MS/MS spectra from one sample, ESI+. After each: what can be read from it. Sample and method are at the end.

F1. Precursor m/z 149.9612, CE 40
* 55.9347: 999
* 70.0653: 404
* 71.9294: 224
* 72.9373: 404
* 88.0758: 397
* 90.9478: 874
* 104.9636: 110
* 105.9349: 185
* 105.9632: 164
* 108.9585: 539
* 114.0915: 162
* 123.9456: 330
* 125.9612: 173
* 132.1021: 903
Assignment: Reads as inorganic or metal-containing ion. The spectrum may be mixed. Retention 388 s.

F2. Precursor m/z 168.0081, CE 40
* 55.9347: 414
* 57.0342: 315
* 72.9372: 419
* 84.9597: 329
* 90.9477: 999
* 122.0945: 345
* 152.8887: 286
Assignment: Reads as inorganic or metal-containing ion. Retention 387 s.

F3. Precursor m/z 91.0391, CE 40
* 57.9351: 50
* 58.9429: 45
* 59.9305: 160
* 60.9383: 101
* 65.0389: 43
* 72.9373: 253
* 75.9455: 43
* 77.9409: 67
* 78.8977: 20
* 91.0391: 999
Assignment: Likely formula C3H6O3 ([M+H]+, ion C3H7O3+). Retention 388 s.

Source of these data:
Source: Mus musculus
Instrument: Thermo Q Exactive HF hybrid Orbitrap
Run details: method: positive mode, BEH C18; material: brown adipose tissue; time: 2 days; treatment: cold exposure 4 C; genotype: wild type
Title: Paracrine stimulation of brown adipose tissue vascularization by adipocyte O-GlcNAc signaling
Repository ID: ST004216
